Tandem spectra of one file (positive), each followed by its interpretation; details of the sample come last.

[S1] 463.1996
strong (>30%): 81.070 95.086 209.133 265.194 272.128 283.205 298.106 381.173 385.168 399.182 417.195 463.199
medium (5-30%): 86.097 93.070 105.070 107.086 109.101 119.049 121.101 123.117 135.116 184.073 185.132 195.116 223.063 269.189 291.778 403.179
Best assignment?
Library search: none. Formula: undetermined. Low-mass fragments fit 135.116 C10H15+, 123.117 C9H15+, 109.101 C8H13+, 107.086 C8H11+, 105.070 C8H9+, 95.086 C7H11+, 93.070 C7H9+, 86.097 C5H12N+. Elutes at 47.2 min.

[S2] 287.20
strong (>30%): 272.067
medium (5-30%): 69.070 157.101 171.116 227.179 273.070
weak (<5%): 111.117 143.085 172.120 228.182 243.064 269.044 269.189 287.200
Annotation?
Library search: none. Formula: undetermined. Low-mass fragments fit 171.116 C13H15+, 157.101 C12H13+. Elutes at 47.1 min.

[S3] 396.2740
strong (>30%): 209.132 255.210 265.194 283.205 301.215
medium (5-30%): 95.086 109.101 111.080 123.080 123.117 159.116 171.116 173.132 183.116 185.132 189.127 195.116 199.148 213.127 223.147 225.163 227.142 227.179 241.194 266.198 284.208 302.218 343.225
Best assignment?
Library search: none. Formula: undetermined. Low-mass fragments fit 173.132 C13H17+, 171.116 C13H15+, 159.116 C12H15+, 123.117 C9H15+, 123.080 C8H11O+, 111.080 C7H11O+, 109.101 C8H13+, 95.086 C7H11+. Elutes at 47.1 min.

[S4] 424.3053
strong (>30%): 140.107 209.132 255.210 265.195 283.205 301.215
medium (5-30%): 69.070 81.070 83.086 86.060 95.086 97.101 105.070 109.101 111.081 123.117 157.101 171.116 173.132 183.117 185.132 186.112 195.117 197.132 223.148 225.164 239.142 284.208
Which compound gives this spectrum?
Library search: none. Formula: undetermined. Low-mass fragments fit 173.132 C13H17+, 171.116 C13H15+, 157.101 C12H13+, 140.107 C8H14NO+, 123.117 C9H15+, 111.081 C7H11O+, 109.101 C8H13+, 105.070 C8H9+, 97.101 C7H13+, 95.086 C7H11+. Elutes at 47.0 min.

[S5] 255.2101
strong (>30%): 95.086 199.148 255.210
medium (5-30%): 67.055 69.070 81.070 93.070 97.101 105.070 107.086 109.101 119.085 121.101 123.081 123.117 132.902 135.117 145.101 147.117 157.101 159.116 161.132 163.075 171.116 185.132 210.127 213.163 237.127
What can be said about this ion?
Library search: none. Formula: undetermined. Low-mass fragments fit 171.116 C13H15+, 161.132 C12H17+, 159.116 C12H15+, 157.101 C12H13+, 147.117 C11H15+, 145.101 C11H13+, 135.117 C10H15+, 123.117 C9H15+, 119.085 C9H11+, 109.101 C8H13+, 107.086 C8H11+, 105.070 C8H9+, 97.101 C7H13+, 95.086 C7H11+, 93.070 C7H9+. Elutes at 47.2 min.

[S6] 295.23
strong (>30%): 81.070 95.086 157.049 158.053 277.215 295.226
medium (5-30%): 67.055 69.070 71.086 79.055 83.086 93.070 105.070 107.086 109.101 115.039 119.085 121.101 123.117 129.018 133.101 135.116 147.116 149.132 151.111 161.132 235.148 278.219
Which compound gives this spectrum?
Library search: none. Formula: undetermined. Low-mass fragments fit 95.086 C7H11+, 93.070 C7H9+. Elutes at 47.1 min.

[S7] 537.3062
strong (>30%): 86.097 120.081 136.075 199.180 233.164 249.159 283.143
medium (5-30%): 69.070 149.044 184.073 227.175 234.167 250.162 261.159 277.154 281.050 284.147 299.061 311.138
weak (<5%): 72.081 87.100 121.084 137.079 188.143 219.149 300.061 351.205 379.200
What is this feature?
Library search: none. Formula: undetermined. Low-mass fragments fit 149.044 C5H9O5+, 136.075 C8H10NO+, 120.081 C8H10N+, 86.097 C5H12N+. Possible markers: 136.075 (tyrosine immonium), 120.081 (phenylalanine immonium). Elutes at 47.2 min.

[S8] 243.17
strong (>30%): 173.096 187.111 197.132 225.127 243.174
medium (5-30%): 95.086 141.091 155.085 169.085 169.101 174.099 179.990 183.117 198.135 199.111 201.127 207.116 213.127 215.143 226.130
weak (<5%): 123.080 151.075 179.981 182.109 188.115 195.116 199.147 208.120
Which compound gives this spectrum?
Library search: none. Formula: undetermined. Low-mass fragments fit 141.091 C8H13O2+, 95.086 C7H11+. Elutes at 47.0 min.

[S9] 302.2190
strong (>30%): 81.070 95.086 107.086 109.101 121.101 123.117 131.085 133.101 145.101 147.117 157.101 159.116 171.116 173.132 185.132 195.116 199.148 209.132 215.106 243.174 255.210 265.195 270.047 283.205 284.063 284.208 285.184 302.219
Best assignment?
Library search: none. Formula: undetermined. Low-mass fragments fit 147.117 C11H15+, 133.101 C10H13+, 123.117 C9H15+, 109.101 C8H13+, 107.086 C8H11+, 95.086 C7H11+. Elutes at 47.2 min.

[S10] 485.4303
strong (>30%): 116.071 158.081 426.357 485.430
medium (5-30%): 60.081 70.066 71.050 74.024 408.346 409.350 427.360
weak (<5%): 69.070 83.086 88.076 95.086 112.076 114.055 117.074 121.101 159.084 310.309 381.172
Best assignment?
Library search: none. Formula: undetermined. Low-mass fragments fit 158.081 C7H12NO3+, 116.071 C5H10NO2+, 88.076 C4H10NO+. Elutes at 47.0 min.

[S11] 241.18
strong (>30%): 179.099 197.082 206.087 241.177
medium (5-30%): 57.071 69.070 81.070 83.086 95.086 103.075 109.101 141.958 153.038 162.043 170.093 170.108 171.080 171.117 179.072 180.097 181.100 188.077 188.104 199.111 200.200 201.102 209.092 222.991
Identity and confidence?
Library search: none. Formula: undetermined. Low-mass fragments fit 109.101 C8H13+, 103.075 C5H11O2+, 95.086 C7H11+, 81.070 C6H9+. Elutes at 47.0 min.

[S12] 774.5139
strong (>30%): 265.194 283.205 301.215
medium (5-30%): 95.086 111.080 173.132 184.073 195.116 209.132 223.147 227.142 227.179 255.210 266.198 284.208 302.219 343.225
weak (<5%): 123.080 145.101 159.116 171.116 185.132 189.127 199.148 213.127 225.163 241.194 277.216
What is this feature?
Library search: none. Formula: undetermined. Low-mass fragments fit 173.132 C13H17+, 111.080 C7H11O+, 95.086 C7H11+. Elutes at 47.0 min.

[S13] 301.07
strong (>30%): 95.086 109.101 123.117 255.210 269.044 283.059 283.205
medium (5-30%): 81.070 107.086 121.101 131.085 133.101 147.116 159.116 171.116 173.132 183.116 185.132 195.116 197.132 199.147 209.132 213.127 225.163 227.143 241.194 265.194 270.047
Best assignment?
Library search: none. Formula: undetermined. Low-mass fragments fit 131.085 C10H11+, 107.086 C8H11+, 95.086 C7H11+. Elutes at 47.0 min.

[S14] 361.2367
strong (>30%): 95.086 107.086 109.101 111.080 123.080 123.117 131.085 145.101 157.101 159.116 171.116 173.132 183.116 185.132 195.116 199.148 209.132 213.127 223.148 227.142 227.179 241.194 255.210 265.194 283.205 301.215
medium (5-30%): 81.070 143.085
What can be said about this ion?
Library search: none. Formula: undetermined. Low-mass fragments fit 173.132 C13H17+, 171.116 C13H15+, 159.116 C12H15+, 157.101 C12H13+, 145.101 C11H13+, 143.085 C11H11+, 131.085 C10H11+, 123.117 C9H15+, 123.080 C8H11O+, 111.080 C7H11O+, 109.101 C8H13+, 107.086 C8H11+, 95.086 C7H11+. Elutes at 47.0 min.

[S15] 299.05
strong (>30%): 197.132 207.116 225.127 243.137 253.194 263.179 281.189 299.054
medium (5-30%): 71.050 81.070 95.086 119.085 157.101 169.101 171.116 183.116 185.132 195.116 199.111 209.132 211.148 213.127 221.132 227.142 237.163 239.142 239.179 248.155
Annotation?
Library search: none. Formula: undetermined. Low-mass fragments fit 95.086 C7H11+. Elutes at 47.1 min.

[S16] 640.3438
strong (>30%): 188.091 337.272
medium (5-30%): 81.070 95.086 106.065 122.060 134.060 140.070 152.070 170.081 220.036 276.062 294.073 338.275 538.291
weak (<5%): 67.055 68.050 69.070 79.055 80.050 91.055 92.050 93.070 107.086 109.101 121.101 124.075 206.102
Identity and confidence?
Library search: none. Formula: undetermined. Low-mass fragments fit 170.081 C8H12NO3+, 152.070 C8H10NO2+, 140.070 C7H10NO2+, 122.060 C7H8NO+, 106.065 C7H8N+, 95.086 C7H11+. Elutes at 47.1 min.

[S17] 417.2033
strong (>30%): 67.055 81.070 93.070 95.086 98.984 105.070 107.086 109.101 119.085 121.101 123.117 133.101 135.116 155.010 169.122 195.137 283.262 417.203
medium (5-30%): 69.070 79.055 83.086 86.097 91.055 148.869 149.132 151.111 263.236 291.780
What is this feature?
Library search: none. Formula: undetermined. Low-mass fragments fit 169.122 C10H17O2+, 151.111 C10H15O+, 149.132 C11H17+, 135.116 C10H15+, 133.101 C10H13+, 123.117 C9H15+, 119.085 C9H11+, 109.101 C8H13+, 107.086 C8H11+, 105.070 C8H9+, 95.086 C7H11+, 93.070 C7H9+, 91.055 C7H7+, 86.097 C5H12N+, 79.055 C6H7+. Possible markers: 91.055 (benzyl or tropylium), 86.097 (leucine or isoleucine immonium). Elutes at 47.1 min.

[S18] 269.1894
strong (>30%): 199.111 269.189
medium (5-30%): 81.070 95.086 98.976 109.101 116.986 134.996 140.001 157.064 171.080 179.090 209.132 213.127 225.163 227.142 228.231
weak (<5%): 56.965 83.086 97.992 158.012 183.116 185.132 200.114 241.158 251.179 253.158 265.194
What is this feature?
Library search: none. Formula: undetermined. Low-mass fragments fit 171.080 C12H11O+, 109.101 C8H13+, 95.086 C7H11+. Elutes at 47.1 min.

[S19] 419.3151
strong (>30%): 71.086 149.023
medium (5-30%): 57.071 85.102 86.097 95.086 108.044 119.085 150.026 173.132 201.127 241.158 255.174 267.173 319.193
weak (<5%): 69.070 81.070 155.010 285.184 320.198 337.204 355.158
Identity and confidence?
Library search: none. Formula: undetermined. Low-mass fragments fit 173.132 C13H17+, 119.085 C9H11+, 108.044 C6H6NO+, 95.086 C7H11+. Elutes at 47.2 min.

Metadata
Species: Aspergillus wentii
MS platform: Q Exactive
Dataset: FAC-MS A terreus
